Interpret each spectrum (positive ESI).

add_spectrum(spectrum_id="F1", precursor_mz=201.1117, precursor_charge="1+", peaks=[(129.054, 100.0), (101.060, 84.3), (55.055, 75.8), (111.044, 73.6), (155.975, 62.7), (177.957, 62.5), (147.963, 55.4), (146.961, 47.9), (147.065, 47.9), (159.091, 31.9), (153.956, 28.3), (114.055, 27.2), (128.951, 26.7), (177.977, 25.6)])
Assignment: The ion is C10H17O4+. Eluted at 9.3 min.

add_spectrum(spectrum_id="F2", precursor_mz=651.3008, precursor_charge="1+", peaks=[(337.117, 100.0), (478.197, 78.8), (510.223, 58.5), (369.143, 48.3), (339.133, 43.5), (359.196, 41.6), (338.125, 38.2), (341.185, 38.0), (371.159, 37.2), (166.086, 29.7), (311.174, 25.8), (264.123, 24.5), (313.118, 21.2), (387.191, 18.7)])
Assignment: No annotation. Eluted at 9.3 min.

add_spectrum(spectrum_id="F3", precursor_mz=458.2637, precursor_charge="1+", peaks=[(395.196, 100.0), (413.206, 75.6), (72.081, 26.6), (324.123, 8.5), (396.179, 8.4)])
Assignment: Losses from the precursor: C2H7N to 413.206. Tentative formulas, best first: C25H36N3O5+ 0.60. If right, neutral C25H35N3O5, [M+H]+. Under C25H36N3O5+: main product ions: 413.206 C23H29N2O5+, 395.196 C23H27N2O4+, 72.081 C4H10N+. Eluted at 9.3 min.

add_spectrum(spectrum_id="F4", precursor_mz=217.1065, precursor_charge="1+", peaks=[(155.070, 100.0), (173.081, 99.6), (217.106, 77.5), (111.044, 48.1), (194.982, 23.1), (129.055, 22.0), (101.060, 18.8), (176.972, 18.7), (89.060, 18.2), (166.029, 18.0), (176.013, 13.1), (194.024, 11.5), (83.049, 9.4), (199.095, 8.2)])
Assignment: Best ion formula, uncertain: C9H14N4NaO+. Eluted at 9.3 min.

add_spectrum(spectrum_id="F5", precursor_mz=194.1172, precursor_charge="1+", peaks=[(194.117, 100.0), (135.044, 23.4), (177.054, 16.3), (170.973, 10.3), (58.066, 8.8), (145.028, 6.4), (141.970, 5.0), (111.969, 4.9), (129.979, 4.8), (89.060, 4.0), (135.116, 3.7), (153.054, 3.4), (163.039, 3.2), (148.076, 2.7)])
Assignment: Best ion formula, uncertain: C11H16NO2+. The call may need more than this one scan. Eluted at 9.3 min.

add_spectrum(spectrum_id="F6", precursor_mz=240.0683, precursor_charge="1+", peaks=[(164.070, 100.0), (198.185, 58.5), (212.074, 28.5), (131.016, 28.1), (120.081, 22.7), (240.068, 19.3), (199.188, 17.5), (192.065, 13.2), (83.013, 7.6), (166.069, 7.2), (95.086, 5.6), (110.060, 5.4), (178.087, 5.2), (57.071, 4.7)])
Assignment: Best ion formula, uncertain: C11H14NO3S+. Confidence 0.58. Eluted at 9.3 min.
Peak assignments: 57.071 = C4H9+; 83.013 = C4H3O2+; 95.086 = C7H11+; 110.060 = C6H8NO+; 120.081 = C8H10N+; 131.016 = C5H7O2S+; 164.070 = C9H10NO2+ (C2H4OS lost); 166.069 = C9H12NS+ (C2H2O3 lost); 178.087 = C10H12NO2+ (CH2OS lost); 192.065 = C10H10NO3+ (CH4S lost); 212.074 = C10H14NO2S+ (CO lost); 240.068 = C11H14NO3S+ precursor
Ranked candidates for C11H13NO3S [M+H]+: CSCCC1C(=O)OCc2ccc(C=O)n21: 0.10; something else: 0.90

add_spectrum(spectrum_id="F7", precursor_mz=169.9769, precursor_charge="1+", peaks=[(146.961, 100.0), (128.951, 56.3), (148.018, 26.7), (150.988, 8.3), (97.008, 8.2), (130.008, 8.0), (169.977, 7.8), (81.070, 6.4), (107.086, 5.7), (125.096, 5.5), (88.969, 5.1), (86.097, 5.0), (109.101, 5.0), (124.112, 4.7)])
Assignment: Likely inorganic or metal-containing ion. Confidence 0.80. Eluted at 9.3 min.

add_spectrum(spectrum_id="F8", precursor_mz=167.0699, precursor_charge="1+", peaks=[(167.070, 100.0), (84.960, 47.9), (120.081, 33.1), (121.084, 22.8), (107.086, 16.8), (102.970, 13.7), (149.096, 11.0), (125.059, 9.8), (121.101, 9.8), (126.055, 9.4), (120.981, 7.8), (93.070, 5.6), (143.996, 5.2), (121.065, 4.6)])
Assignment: Losses from the precursor: C2H2O to 125.059, C2H2O3 to 93.070. Small ions: 126.055 C6H8NO2+, 125.059 C7H9O2+, 121.065 C8H9O+, 107.086 C8H11+, 93.070 C7H9+. Eluted at 9.3 min.

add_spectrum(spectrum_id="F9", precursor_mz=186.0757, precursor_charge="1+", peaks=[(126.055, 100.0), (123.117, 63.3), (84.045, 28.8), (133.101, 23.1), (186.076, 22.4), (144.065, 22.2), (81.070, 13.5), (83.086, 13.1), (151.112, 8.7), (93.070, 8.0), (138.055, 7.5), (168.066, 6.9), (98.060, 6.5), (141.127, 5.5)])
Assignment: Ion C8H12NO4+, likely [M+H]+ of C8H11NO4; structure open. Confidence 0.79. Eluted at 9.3 min.
Peak assignments: 81.070 = C6H9+; 83.086 = C6H11+; 84.045 = C4H6NO+; 93.070 = C7H9+ (CH3NO4 lost); 98.060 = C5H8NO+ (C3H4O3 lost); 126.055 = C6H8NO2+ (C2H4O2 lost); 138.055 = C7H8NO2+ (CH4O2 lost); 144.065 = C6H10NO3+ (C2H2O lost); 168.066 = C8H10NO3+ (H2O lost); 186.076 = C8H12NO4+ precursor

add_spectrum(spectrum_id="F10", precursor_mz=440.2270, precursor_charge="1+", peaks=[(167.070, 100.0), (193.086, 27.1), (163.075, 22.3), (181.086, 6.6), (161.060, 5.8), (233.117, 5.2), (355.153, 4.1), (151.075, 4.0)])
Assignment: [M+NH4]+ of C22H30O8; best candidate, uncertain: 5,5'-Dimethoxysecoisolariciresinol, COc1cc(CC(CO)C(CO)Cc2cc(OC)c(O)c(OC)c2)cc(OC)c1O. Class: Dibenzylbutane lignans. Confidence 0.54. Eluted at 9.3 min.
Peak assignments: 151.075 = C9H11O2+; 161.060 = C10H9O2+; 163.075 = C10H11O2+; 167.070 = C9H11O3+; 181.086 = C10H13O3+; 193.086 = C11H13O3+; 233.117 = C14H17O3+; 355.153 = C21H23O5+ (CH11NO3 lost)
Ranked candidates for C22H30O8 [M+NH4]+: 5,5'-Dimethoxysecoisolariciresinol, COc1cc(CC(CO)C(CO)Cc2cc(OC)c(O)c(OC)c2)cc(OC)c1O: 0.54; something else: 0.46

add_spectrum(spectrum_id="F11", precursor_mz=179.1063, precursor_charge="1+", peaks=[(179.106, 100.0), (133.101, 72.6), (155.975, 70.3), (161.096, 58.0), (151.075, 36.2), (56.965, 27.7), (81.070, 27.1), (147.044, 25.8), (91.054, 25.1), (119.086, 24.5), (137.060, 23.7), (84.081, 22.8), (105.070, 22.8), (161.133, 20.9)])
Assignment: Losses from the precursor: H2O to 161.096, C2H4 to 151.075, CH2O2 to 133.101, C2H4O2 to 119.086. Small ions: 137.060 C8H9O2+, 133.101 C10H13+, 119.086 C9H11+, 105.070 C8H9+, 91.054 C7H7+, 81.070 C6H9+. Commonly read as 91.054 (benzyl or tropylium), though other structures fit. Eluted at 9.3 min.

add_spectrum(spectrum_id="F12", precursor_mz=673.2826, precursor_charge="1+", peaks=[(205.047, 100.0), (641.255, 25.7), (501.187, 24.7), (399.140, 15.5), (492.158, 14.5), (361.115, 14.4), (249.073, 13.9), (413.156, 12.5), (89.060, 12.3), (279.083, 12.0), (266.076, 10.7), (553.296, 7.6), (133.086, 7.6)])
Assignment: Small ions: 133.086 C6H13O3+, 89.060 C4H9O2+. Eluted at 9.3 min.

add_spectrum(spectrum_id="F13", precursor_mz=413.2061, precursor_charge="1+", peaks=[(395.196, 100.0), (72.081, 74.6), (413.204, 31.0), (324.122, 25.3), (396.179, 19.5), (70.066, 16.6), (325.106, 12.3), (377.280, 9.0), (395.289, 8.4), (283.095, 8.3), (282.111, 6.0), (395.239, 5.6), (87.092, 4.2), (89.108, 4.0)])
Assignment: Ion C23H29N2O5+, likely [M+H]+ of C23H28N2O5; structure open. Confidence 0.71. Eluted at 9.3 min.
Peak assignments: 70.066 = C4H8N+; 72.081 = C4H10N+; 87.092 = C4H11N2+; 89.108 = C4H13N2+; 324.122 = C19H18NO4+ (C4H11NO lost); 395.196 = C23H27N2O4+ (H2O lost); 413.204 = C23H29N2O5+ precursor

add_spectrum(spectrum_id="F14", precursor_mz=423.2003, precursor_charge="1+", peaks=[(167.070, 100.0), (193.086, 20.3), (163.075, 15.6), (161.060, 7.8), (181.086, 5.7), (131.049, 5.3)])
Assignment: [M+H]+ of C22H30O8; best candidate, uncertain: 5,5'-Dimethoxysecoisolariciresinol, COc1cc(CC(CO)C(CO)Cc2cc(OC)c(O)c(OC)c2)cc(OC)c1O. Class: Dibenzylbutane lignans. Confidence 0.56. Eluted at 9.3 min.
Peak assignments: 131.049 = C9H7O+; 161.060 = C10H9O2+; 163.075 = C10H11O2+; 167.070 = C9H11O3+; 181.086 = C10H13O3+; 193.086 = C11H13O3+
Ranked candidates for C22H30O8 [M+H]+: 5,5'-Dimethoxysecoisolariciresinol, COc1cc(CC(CO)C(CO)Cc2cc(OC)c(O)c(OC)c2)cc(OC)c1O: 0.56; COc1cc(CC(O)C(O)CC(O)CCc2cc(OC)c(O)c(OC)c2)ccc1O: 0.04; something else: 0.40

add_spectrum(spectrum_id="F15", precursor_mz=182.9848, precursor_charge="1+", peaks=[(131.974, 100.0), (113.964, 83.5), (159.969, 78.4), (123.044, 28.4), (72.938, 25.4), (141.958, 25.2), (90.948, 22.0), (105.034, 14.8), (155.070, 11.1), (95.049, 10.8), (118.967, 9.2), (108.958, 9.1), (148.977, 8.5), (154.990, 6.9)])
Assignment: Probably not a sample metabolite as such: iron adduct ion, FeC5H7N2O2+. Confidence 0.88. Eluted at 9.4 min.

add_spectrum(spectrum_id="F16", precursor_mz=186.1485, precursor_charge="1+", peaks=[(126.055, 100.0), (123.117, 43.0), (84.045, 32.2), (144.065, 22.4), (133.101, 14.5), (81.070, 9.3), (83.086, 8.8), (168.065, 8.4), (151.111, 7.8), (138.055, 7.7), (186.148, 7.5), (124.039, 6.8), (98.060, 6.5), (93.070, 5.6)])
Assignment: The ion is C10H20NO2+. Eluted at 9.4 min.

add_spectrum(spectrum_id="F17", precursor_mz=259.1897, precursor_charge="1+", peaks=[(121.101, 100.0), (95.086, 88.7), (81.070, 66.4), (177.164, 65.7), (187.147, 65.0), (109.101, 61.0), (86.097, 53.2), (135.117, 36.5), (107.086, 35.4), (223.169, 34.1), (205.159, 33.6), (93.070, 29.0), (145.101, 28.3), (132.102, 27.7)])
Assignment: Losses from the precursor: 2 H2O to 223.169, 3 H2O to 205.159. Small ions: 109.101 C8H13+, 95.086 C7H11+, 86.097 C5H12N+. Commonly read as 86.097 (leucine or isoleucine immonium), though other structures fit. Eluted at 9.4 min.

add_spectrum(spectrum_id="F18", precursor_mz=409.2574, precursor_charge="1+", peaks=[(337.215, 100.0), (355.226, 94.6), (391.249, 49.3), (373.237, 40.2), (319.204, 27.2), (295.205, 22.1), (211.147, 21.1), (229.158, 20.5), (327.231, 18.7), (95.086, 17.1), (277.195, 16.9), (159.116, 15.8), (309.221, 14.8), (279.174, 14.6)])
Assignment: Losses from the precursor: H2O to 391.249, 2 H2O to 373.237, 3 H2O to 355.226. Small ions: 159.116 C12H15+, 95.086 C7H11+. Eluted at 9.4 min.

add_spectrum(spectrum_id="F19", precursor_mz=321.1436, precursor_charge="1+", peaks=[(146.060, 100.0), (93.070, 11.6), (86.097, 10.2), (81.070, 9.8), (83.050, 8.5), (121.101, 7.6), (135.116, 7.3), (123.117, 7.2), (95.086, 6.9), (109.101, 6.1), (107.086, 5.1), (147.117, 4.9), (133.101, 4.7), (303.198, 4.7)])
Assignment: Ion C16H21N2O5+, likely [M+H]+ of C16H20N2O5; structure open. Confidence 0.80. Eluted at 9.4 min.
Peak assignments: 81.070 = C6H9+; 83.050 = C5H7O+; 86.097 = C5H12N+; 93.070 = C7H9+; 95.086 = C7H11+; 107.086 = C8H11+; 109.101 = C8H13+; 121.101 = C9H13+; 123.117 = C9H15+; 133.101 = C10H13+; 135.116 = C10H15+; 146.060 = C9H8NO+; 147.117 = C11H15+

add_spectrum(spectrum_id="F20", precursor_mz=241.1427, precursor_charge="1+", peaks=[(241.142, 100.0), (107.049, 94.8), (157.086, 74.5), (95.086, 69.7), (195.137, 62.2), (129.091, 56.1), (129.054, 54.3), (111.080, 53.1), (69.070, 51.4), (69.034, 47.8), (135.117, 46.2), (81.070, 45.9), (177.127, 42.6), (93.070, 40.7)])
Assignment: Ion C13H21O4+, likely [M+H]+ of C13H20O4; structure open. Confidence 0.88. Eluted at 9.4 min.
Peak assignments: 69.034 = C4H5O+; 69.070 = C5H9+; 81.070 = C6H9+; 93.070 = C7H9+; 95.086 = C7H11+; 107.049 = C7H7O+; 111.080 = C7H11O+; 129.054 = C6H9O3+; 129.091 = C7H13O2+; 135.117 = C10H15+; 157.086 = C8H13O3+ (C5H8O lost); 177.127 = C12H17O+ (CH2O2 + H2O lost); 195.137 = C12H19O2+ (CH2O2 lost); 241.142 = C13H21O4+ precursor

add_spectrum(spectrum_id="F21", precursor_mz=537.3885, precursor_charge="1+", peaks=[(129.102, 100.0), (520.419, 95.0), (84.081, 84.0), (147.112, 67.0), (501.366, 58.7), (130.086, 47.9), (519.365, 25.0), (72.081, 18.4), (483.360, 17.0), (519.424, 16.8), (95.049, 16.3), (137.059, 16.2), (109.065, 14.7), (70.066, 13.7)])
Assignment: Ion C30H53N2O6+, likely [M+H]+ of C30H52N2O6; structure open. Class: Steroids and steroid derivatives. Confidence 0.77. Eluted at 9.4 min.
Peak assignments: 70.066 = C4H8N+; 72.081 = C4H10N+; 84.081 = C5H10N+; 95.049 = C6H7O+; 109.065 = C7H9O+; 129.102 = C6H13N2O+; 130.086 = C6H12NO2+; 137.059 = C8H9O2+; 147.112 = C6H15N2O2+
Ranked candidates for C30H52N2O6 [M+H]+: Lys-CA, CC(CCC(=O)NC(CCCCN)C(=O)O)C1CCC2C3C(O)CC4CC(O)CCC4(C)C3CC(O)C12C: 0.12; Lys-bMCA, CC(CCC(=O)NC(CCCCN)C(=O)O)C1CCC2C3C(O)C(O)C4CC(O)CCC4(C)C3CCC12C (in silico): 0.04; something else: 0.84

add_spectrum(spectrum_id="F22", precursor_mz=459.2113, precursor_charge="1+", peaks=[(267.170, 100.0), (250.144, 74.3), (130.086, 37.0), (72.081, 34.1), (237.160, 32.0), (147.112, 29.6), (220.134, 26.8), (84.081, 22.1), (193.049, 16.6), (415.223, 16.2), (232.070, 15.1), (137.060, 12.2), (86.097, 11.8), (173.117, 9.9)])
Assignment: Losses from the precursor: CO2 to 415.223. Tentative formulas, best first: C24H31N2O7+ 0.52. If right, neutral C24H30N2O7, [M+H]+. Under C24H31N2O7+: assigned ions: 415.223 C23H31N2O5+, 267.170 C14H23N2O3+, 250.144 C14H20NO3+, 237.160 C13H21N2O2+, 220.134 C13H18NO2+, 193.049 C10H9O4+, 173.117 C9H17O3+, 147.112 C6H15N2O2+, 137.060 C8H9O2+, 130.086 C6H12NO2+, 86.097 C5H12N+, 84.081 C5H10N+, 72.081 C4H10N+. Eluted at 9.4 min.

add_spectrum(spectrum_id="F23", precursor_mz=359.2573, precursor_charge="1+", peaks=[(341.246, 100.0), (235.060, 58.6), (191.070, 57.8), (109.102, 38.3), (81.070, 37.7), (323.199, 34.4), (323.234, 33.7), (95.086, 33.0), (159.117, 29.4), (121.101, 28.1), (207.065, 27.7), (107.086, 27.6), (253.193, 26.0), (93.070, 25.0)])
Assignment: The ion is C23H35O3+. Confidence 0.99. Eluted at 9.4 min.
Peak assignments: 81.070 = C6H9+; 93.070 = C7H9+; 95.086 = C7H11+; 107.086 = C8H11+; 109.102 = C8H13+; 121.101 = C9H13+; 159.117 = C12H15+; 191.070 = C11H11O3+

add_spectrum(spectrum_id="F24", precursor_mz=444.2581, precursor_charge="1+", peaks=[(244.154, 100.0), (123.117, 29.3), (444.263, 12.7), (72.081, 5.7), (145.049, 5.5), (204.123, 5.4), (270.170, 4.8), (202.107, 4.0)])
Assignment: Ion C22H38NO8+, likely [M+H]+ of C22H37NO8; structure open. Class: Fatty Acyls. Confidence 0.71. Eluted at 9.4 min.
Peak assignments: 72.081 = C4H10N+; 123.117 = C9H15+; 145.049 = C6H9O4+; 202.107 = C9H16NO4+; 204.123 = C9H18NO4+; 244.154 = C12H22NO4+; 270.170 = C14H24NO4+; 444.263 = C22H38NO8+ precursor

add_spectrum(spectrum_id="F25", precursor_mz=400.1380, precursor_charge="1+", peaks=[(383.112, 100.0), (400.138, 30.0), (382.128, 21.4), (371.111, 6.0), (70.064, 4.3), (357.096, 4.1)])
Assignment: Best ion formula, uncertain: C21H22NO7+. Confidence 0.88. Eluted at 9.4 min.
Peak assignments: 357.096 = C19H17O7+ (C2H5N lost); 382.128 = C21H20NO6+ (H2O lost); 383.112 = C21H19O7+ (NH3 lost); 400.138 = C21H22NO7+ precursor

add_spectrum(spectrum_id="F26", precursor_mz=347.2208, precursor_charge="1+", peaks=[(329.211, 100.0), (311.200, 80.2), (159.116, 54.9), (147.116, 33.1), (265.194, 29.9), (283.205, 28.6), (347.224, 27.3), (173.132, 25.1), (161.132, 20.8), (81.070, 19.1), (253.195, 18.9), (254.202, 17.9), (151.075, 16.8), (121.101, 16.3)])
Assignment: Losses from the precursor: H2O to 329.211, 2 H2O to 311.200, CH2O2 + H2O to 283.205. Small ions: 173.132 C13H17+, 161.132 C12H17+, 159.116 C12H15+, 147.116 C11H15+, 121.101 C9H13+. Eluted at 9.4 min.

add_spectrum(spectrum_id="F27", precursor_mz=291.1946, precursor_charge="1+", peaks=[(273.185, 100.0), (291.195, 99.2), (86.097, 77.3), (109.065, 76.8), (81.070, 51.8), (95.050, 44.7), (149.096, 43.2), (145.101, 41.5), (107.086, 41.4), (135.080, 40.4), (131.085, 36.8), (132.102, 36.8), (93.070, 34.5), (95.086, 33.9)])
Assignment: Losses from the precursor: H2O to 273.185. Small ions: 149.096 C10H13O+, 145.101 C11H13+, 135.080 C9H11O+, 131.085 C10H11+, 109.065 C7H9O+, 107.086 C8H11+, 95.086 C7H11+, 95.050 C6H7O+, 93.070 C7H9+, 86.097 C5H12N+, 81.070 C6H9+. Commonly read as 86.097 (leucine or isoleucine immonium), though other structures fit. Eluted at 9.4 min.

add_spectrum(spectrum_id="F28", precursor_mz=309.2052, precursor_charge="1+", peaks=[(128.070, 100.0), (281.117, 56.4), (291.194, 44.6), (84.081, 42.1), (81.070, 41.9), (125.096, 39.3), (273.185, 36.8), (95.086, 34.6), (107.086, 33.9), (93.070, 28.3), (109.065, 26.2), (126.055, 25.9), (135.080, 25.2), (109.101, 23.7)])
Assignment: Losses from the precursor: H2O to 291.194, 2 H2O to 273.185. Small ions: 135.080 C9H11O+, 125.096 C8H13O+, 109.101 C8H13+, 109.065 C7H9O+, 107.086 C8H11+, 95.086 C7H11+, 93.070 C7H9+, 84.081 C5H10N+, 81.070 C6H9+. Commonly read as 84.081 (lysine or pipecolate immonium), though other structures fit. Eluted at 9.4 min.

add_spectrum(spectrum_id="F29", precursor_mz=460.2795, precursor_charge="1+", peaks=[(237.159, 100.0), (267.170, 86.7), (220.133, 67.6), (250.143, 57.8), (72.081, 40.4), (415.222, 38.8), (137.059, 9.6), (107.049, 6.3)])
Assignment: Losses from the precursor: C2H7N to 415.222. Tentative formulas, best first: C25H38N3O5+ 0.81. If right, neutral C25H37N3O5, [M+H]+. Under C25H38N3O5+: fragment formulas: 415.222 C23H31N2O5+, 267.170 C14H23N2O3+, 250.143 C14H20NO3+, 237.159 C13H21N2O2+, 220.133 C13H18NO2+, 137.059 C8H9O2+, 107.049 C7H7O+, 72.081 C4H10N+. Eluted at 9.4 min.

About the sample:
Source: Mus musculus
Treatment: high-fat diet
Study: The effect of Hyperoside in High-fat Fed mus on Metabolism
